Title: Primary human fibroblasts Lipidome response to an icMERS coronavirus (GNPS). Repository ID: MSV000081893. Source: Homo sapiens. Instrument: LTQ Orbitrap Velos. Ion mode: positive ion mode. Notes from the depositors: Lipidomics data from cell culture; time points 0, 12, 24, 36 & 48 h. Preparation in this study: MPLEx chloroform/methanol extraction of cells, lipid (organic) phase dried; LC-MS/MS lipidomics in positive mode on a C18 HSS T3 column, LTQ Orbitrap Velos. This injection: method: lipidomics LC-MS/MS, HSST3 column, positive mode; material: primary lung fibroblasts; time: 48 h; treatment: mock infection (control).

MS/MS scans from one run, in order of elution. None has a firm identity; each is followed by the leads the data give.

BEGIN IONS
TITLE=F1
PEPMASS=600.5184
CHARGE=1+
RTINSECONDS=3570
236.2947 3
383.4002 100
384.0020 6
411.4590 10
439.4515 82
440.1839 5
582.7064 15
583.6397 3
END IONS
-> Composition C35H70NO6+; not identified further. A better scan would help confirm this.

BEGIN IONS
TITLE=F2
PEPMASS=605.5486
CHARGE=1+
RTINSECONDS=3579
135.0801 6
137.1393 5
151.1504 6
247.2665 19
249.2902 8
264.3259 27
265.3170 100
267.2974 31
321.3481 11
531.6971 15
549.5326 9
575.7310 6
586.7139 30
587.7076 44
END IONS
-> Composition C39H73O4+; not identified further. A better scan would help confirm this. Some main peaks are unassigned, so the spectrum may be mixed.

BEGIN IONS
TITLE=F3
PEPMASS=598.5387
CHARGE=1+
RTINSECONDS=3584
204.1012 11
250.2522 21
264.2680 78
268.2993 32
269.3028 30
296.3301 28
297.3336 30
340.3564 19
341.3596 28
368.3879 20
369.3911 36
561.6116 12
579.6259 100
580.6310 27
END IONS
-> Ion formula probably C36H72NO5+. A better scan would help confirm this.

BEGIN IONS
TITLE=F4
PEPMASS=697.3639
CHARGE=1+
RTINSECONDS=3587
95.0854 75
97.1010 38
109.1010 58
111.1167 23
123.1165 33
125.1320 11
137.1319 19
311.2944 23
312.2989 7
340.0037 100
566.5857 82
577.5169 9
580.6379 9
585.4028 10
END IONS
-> Fragments with one fitting formula: 137.1319 C10H17+, 125.1320 C9H17+, 123.1165 C9H15+, 111.1167 C8H15+, 109.1010 C8H13+, 97.1010 C7H13+, 95.0854 C7H11+.

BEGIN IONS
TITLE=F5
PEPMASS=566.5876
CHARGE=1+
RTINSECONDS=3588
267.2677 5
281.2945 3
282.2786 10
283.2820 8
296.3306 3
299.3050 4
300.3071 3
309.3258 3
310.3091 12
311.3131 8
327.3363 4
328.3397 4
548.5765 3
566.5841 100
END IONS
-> Neutral losses: H2O to 548.5765.

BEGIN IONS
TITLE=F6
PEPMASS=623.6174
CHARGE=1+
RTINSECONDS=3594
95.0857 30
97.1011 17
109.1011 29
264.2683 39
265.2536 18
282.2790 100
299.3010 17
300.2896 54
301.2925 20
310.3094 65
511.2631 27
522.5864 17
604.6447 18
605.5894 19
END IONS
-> Fragments with one fitting formula: 109.1011 C8H13+, 97.1011 C7H13+, 95.0857 C7H11+.

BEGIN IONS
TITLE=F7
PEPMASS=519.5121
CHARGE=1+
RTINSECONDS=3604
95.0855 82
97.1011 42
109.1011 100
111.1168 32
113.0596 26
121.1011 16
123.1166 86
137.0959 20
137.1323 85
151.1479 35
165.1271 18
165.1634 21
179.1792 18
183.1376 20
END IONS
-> Ion formula probably C35H67O2+.
Annotated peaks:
- 95.0855 = C7H11+
- 97.1011 = C7H13+
- 109.1011 = C8H13+
- 111.1168 = C8H15+
- 113.0596 = C6H9O2+
- 121.1011 = C9H13+
- 123.1166 = C9H15+
- 137.0959 = C9H13O+
- 137.1323 = C10H17+
- 151.1479 = C11H19+
- 165.1271 = C11H17O+
- 165.1634 = C12H21+
- 179.1792 = C13H23+
- 183.1376 = C11H19O2+

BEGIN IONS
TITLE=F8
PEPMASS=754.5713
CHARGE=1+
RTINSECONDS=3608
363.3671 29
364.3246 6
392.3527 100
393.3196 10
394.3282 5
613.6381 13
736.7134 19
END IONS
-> Composition C43H81NO7P+; not identified further. Class: Glycerophospholipids. A better scan would help confirm this.
Annotated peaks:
- 392.3527 = C25H46NO2+
